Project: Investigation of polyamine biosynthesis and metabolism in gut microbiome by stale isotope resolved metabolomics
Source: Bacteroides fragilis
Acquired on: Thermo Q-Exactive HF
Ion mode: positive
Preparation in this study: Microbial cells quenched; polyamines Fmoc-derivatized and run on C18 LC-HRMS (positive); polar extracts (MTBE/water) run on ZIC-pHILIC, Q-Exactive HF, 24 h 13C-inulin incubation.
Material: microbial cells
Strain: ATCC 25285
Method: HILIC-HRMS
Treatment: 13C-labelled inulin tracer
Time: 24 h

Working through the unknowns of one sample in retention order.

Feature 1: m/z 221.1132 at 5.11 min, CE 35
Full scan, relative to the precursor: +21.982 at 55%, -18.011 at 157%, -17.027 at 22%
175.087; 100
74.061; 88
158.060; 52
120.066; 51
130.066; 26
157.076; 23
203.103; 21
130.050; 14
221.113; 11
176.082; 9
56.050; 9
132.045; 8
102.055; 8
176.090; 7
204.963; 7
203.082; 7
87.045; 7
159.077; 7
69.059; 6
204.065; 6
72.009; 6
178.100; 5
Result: Ion formula C8H17N2O5+; adduct and structure open.

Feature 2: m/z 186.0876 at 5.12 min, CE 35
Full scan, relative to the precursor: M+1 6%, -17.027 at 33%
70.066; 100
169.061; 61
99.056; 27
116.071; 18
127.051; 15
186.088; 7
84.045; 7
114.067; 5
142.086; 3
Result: Likely formula C7H11N3O3 ([M+H]+, ion C7H12N3O3+).
Fragment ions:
186.088: C7H12N3O3+ (precursor)
169.061: C7H9N2O3+
127.051: C5H7N2O2+
116.071: C5H10NO2+
114.067: C4H8N3O+
99.056: C4H7N2O+
84.045: C4H6NO+
70.066: C4H8N+

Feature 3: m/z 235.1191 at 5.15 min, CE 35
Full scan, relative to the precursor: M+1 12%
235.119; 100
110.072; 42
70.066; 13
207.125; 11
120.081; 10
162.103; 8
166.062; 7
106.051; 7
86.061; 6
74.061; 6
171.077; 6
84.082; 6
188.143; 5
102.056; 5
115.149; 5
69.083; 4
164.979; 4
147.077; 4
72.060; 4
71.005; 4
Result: [M+H]+ of C11H14N4O2: Cyclo(his-pro), O=C1C(Cc2cnc[nH]2)N=C(O)C2CCCN12, or an isomer much like it. Likely class: Carboxylic acids and derivatives. This scan alone may not settle the call.
Fragment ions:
235.119: C11H15N4O2+ (precursor)
207.125: C10H15N4O+
166.062: C7H8N3O2+
162.103: C9H12N3+
120.081: C8H10N+
110.072: C5H8N3+
102.056: C4H8NO2+
86.061: C4H8NO+
84.082: C5H10N+
74.061: C3H8NO+
70.066: C4H8N+
Ranked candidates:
Cyclo(his-pro), O=C1C(Cc2cnc[nH]2)N=C(O)C2CCCN12 as [M+H]+ (0.48)
Pro-His, O=C(O)C(Cc1cnc[nH]1)NC(=O)C1CCCN1 as [M+H-H2O]+ (0.08)
not listed (0.44)

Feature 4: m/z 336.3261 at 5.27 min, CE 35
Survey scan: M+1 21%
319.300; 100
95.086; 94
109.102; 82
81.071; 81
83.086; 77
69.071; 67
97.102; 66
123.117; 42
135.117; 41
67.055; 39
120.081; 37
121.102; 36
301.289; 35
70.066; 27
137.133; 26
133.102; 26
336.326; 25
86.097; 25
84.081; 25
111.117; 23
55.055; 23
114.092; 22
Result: Best ion formula, uncertain: C22H42NO+.
Fragment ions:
336.326: C22H42NO+ (precursor)
319.300: C22H39O+
301.289: C22H37+
137.133: C10H17+
135.117: C10H15+
133.102: C10H13+
123.117: C9H15+
121.102: C9H13+
120.081: C8H10N+
114.092: C6H12NO+
111.117: C8H15+
109.102: C8H13+
97.102: C7H13+
95.086: C7H11+
86.097: C5H12N+
84.081: C5H10N+
83.086: C6H11+
81.071: C6H9+
70.066: C4H8N+
69.071: C5H9+
67.055: C5H7+
55.055: C4H7+
Ranked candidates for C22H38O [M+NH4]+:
docosa-13,16,19-trienal, CCC=CCC=CCC=CCCCCCCCCCCCC=O (0.06)
not listed (0.94)

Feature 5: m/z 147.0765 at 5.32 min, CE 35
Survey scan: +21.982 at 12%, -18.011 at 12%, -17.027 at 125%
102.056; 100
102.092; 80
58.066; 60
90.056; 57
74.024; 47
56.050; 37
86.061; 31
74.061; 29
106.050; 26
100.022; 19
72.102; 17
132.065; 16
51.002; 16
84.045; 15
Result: Likely formula C5H10N2O3 ([M+H]+, ion C5H11N2O3+). Likely class: Carboxylic acids and derivatives.
Fragment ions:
106.050: C3H8NO3+
102.056: C4H8NO2+
90.056: C3H8NO2+
86.061: C4H8NO+
84.045: C4H6NO+
74.061: C3H8NO+
74.024: C2H4NO2+
58.066: C3H8N+
56.050: C3H6N+

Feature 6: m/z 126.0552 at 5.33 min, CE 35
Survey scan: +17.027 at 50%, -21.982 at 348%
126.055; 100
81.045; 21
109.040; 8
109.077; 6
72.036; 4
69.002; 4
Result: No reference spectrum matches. No formula scored well. Fragments with one fitting formula: 81.045 C4H5N2+.

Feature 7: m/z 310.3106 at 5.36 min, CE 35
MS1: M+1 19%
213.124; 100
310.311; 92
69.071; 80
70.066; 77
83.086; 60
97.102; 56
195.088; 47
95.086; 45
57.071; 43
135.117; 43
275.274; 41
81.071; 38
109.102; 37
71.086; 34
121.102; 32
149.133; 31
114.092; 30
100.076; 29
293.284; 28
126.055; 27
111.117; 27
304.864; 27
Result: Best ion formula, uncertain: C20H40NO+.
Fragment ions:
310.311: C20H40NO+ (precursor)
293.284: C20H37O+
275.274: C20H35+
149.133: C11H17+
135.117: C10H15+
121.102: C9H13+
114.092: C6H12NO+
111.117: C8H15+
109.102: C8H13+
100.076: C5H10NO+
97.102: C7H13+
95.086: C7H11+
83.086: C6H11+
81.071: C6H9+
71.086: C5H11+
70.066: C4H8N+
69.071: C5H9+
57.071: C4H9+

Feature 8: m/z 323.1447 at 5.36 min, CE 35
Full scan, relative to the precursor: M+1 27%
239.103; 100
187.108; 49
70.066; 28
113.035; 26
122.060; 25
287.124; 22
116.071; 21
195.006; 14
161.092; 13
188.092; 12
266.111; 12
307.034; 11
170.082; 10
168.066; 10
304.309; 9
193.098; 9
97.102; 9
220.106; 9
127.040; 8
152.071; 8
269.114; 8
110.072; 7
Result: Likely formula C12H22N2O8 ([M+H]+, ion C12H23N2O8+).
Fragment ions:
287.124: C12H19N2O6+
269.114: C12H17N2O5+
239.103: C11H15N2O4+
193.098: C10H13N2O2+
188.092: C8H14NO4+
187.108: C8H15N2O3+
170.082: C8H12NO3+
168.066: C8H10NO3+
161.092: C6H13N2O3+
152.071: C8H10NO2+
127.040: C6H7O3+
122.060: C7H8NO+
116.071: C5H10NO2+
113.035: C4H5N2O2+
97.102: C7H13+
70.066: C4H8N+

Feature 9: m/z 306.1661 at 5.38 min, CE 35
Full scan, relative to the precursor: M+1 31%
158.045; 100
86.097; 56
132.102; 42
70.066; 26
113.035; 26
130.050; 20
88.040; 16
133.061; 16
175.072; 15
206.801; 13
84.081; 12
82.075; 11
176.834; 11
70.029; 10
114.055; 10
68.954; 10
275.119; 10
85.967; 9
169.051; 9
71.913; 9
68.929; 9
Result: Best ion formula, uncertain: C12H24N3O6+.
Fragment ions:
175.072: C6H11N2O4+
158.045: C6H8NO4+
133.061: C4H9N2O3+
132.102: C6H14NO2+
130.050: C5H8NO3+
114.055: C5H8NO2+
113.035: C4H5N2O2+
88.040: C3H6NO2+
86.097: C5H12N+
84.081: C5H10N+
70.066: C4H8N+
70.029: C3H4NO+

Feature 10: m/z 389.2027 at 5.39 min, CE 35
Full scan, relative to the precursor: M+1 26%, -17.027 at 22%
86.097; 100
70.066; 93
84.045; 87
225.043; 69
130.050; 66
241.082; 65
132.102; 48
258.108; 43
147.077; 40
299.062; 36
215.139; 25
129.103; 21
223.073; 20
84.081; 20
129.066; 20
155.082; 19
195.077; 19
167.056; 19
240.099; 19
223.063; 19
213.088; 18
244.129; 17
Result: Best ion formula, uncertain: C16H29N4O7+. This spectrum alone may not be enough to confirm it.
Fragment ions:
244.129: C10H18N3O4+
240.099: C10H14N3O4+
215.139: C10H19N2O3+
213.088: C9H13N2O4+
195.077: C9H11N2O3+
167.056: C5H11O6+
155.082: C7H11N2O2+
147.077: C5H11N2O3+
132.102: C6H14NO2+
130.050: C5H8NO3+
129.103: C6H13N2O+
129.066: C5H9N2O2+
86.097: C5H12N+
84.081: C5H10N+
84.045: C4H6NO+
70.066: C4H8N+

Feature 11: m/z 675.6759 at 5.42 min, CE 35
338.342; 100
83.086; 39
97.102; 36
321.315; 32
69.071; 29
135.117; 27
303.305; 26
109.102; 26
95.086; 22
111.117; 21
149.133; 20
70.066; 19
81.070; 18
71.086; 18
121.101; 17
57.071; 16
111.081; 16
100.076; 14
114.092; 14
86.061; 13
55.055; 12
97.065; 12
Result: Ion formula C44H87N2O2+; adduct and structure open. Likely class: Fatty Acyls.
Fragment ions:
149.133: C11H17+
135.117: C10H15+
121.101: C9H13+
114.092: C6H12NO+
111.117: C8H15+
111.081: C7H11O+
109.102: C8H13+
100.076: C5H10NO+
97.102: C7H13+
97.065: C6H9O+
95.086: C7H11+
86.061: C4H8NO+
83.086: C6H11+
81.070: C6H9+
71.086: C5H11+
70.066: C4H8N+
69.071: C5H9+
57.071: C4H9+
55.055: C4H7+

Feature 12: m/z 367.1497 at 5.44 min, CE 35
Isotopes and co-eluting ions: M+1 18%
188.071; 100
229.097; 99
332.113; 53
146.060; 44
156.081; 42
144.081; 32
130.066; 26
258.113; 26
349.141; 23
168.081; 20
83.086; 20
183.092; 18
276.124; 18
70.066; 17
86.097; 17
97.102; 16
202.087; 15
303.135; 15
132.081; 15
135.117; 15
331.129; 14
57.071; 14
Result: [M+H]+ of C17H22N2O7; probably 1-beta-D-Glucopyranosyl-L-tryptophan, NC(Cc1cn(C2OC(CO)C(O)C(O)C2O)c2ccccc12)C(=O)O or a near isomer.
Fragment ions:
349.141: C17H21N2O6+
331.129: C17H19N2O5+
303.135: C16H19N2O4+
276.124: C15H18NO4+
258.113: C15H16NO3+
229.097: C13H13N2O2+
202.087: C12H12NO2+
188.071: C11H10NO2+
183.092: C12H11N2+
168.081: C12H10N+
156.081: C11H10N+
146.060: C9H8NO+
144.081: C10H10N+
135.117: C10H15+
132.081: C9H10N+
130.066: C9H8N+
97.102: C7H13+
86.097: C5H12N+
83.086: C6H11+
70.066: C4H8N+
57.071: C4H9+
Ranked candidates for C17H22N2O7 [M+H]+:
Tryptophan 2-C-mannoside, NC(Cc1c(C2OC(CO)C(O)C(O)C2O)[nH]c2ccccc12)C(=O)O (0.30)
1-beta-D-Glucopyranosyl-L-tryptophan, NC(Cc1cn(C2OC(CO)C(O)C(O)C2O)c2ccccc12)C(=O)O (0.22)
O=C(O)C1Cc2c([nH]c3ccccc23)C(C(O)C(O)C(O)C(O)CO)N1 (0.03)
not listed (0.45)

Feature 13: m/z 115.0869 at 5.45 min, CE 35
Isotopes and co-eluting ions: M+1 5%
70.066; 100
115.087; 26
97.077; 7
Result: Ion formula C5H11N2O+; adduct and structure open.
Fragment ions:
115.087: C5H11N2O+ (precursor)
97.077: C5H9N2+
70.066: C4H8N+
Ranked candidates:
Ornithine, NCCCC(N)C(=O)O as [M+H-H2O]+ (0.30)
prolinamide, NC(=O)C1CCCN1 as [M+H]+ (0.05)
not listed (0.65)

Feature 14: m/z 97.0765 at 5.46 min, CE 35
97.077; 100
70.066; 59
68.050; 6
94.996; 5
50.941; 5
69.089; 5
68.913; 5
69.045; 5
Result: Best ion formula, uncertain: C5H9N2+.
Fragment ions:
97.077: C5H9N2+ (precursor)
70.066: C4H8N+
69.045: C3H5N2+
68.050: C4H6N+

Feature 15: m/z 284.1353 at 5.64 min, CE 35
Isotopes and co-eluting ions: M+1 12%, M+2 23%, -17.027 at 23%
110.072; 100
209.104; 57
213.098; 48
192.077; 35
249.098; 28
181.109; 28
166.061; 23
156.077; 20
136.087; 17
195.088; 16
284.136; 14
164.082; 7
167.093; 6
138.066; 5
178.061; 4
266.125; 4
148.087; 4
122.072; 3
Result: [M+H]+ of C11H17N5O4; a weak lead is CC(N)C(=O)NC(Cc1cnc[nH]1)C(=O)NCC(=O)O or something close to it. Likely class: Polypeptides.
Fragment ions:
284.136: C11H18N5O4+ (precursor)
249.098: C11H13N4O3+
213.098: C8H13N4O3+
209.104: C9H13N4O2+
195.088: C8H11N4O2+
192.077: C9H10N3O2+
181.109: C8H13N4O+
178.061: C8H8N3O2+
167.093: C7H11N4O+
166.061: C7H8N3O2+
164.082: C8H10N3O+
156.077: C6H10N3O2+
138.066: C6H8N3O+
136.087: C7H10N3+
110.072: C5H8N3+
Ranked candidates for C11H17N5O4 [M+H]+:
CC(N)C(=O)NC(Cc1cnc[nH]1)C(=O)NCC(=O)O (0.63)
not listed (0.37)

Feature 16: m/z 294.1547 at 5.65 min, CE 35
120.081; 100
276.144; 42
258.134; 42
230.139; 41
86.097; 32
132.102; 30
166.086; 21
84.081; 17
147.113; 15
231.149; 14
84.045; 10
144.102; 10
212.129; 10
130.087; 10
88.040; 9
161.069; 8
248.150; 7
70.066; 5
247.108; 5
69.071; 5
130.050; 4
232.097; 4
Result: Likely formula C12H23NO7 ([M+H]+, ion C12H24NO7+). Likely class: Carboxylic acids and derivatives.
Fragment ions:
276.144: C12H22NO6+
258.134: C12H20NO5+
248.150: C11H22NO5+
230.139: C11H20NO4+
212.129: C11H18NO3+
166.086: C9H12NO2+
144.102: C7H14NO2+
132.102: C6H14NO2+
130.087: C6H12NO2+
130.050: C5H8NO3+
120.081: C8H10N+
88.040: C3H6NO2+
86.097: C5H12N+
84.081: C5H10N+
84.045: C4H6NO+
70.066: C4H8N+
69.071: C5H9+

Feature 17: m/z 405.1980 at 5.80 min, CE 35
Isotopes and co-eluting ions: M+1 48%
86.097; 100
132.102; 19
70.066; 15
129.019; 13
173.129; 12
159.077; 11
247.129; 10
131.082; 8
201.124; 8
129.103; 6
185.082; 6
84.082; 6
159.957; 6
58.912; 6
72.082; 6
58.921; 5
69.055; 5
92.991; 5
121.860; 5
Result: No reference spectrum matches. No formula scored well. Fragments with one fitting formula: 173.129 C8H17N2O2+, 159.077 C6H11N2O3+, 132.102 C6H14NO2+, 131.082 C5H11N2O2+, 129.103 C6H13N2O+, 129.019 C5H5O4+, 86.097 C5H12N+, 70.066 C4H8N+.

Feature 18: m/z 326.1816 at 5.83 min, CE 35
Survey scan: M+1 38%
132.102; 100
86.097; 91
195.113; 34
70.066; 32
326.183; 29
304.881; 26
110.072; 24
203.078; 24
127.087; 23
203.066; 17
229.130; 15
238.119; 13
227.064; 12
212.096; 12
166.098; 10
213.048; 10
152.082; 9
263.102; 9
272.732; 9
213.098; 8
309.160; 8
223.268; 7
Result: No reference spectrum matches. No formula scored well. Fragments with one fitting formula: 166.098 C8H12N3O+, 152.082 C7H10N3O+, 132.102 C6H14NO2+, 127.087 C6H11N2O+, 110.072 C5H8N3+, 86.097 C5H12N+.

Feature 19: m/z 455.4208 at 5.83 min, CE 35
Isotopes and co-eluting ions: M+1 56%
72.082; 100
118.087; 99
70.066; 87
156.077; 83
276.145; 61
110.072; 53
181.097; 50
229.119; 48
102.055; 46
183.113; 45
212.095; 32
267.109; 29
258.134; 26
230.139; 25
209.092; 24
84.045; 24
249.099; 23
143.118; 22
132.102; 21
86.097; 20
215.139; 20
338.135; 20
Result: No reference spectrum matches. Ranked ion formulas (unconfirmed): C27H55N2O3+ 0.51. The first would be C27H54N2O3 as [M+H]+. Assuming C27H55N2O3+: fragments: 215.139 C10H19N2O3+, 183.113 C9H15N2O2+, 143.118 C7H15N2O+, 132.102 C6H14NO2+, 118.087 C5H12NO2+, 102.055 C4H8NO2+, 86.097 C5H12N+, 84.045 C4H6NO+, 72.082 C4H10N+, 70.066 C4H8N+.

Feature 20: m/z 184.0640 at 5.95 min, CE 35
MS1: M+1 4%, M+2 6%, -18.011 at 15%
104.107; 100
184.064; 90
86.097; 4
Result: Likely choline sulfate, C[N+](C)(C)CCOS(=O)(=O)[O-] (C5H13NO4S, [M+H]+). Likely class: Organic sulfuric acids and derivatives.
Fragment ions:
184.064: C5H14NO4S+ (precursor)
104.107: C5H14NO+ choline
Ranked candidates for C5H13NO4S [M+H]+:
choline sulfate, C[N+](C)(C)CCOS(=O)(=O)[O-] (0.82)
not listed (0.18)

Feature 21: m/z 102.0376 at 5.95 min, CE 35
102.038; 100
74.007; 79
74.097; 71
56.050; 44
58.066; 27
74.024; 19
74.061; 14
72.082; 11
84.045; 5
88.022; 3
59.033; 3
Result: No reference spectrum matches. No formula scored well. Neutral losses: C2H4 to 74.007. The spectrum may be mixed.

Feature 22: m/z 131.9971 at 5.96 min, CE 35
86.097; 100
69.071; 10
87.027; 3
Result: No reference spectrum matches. No formula scored well. The spectrum may be mixed.
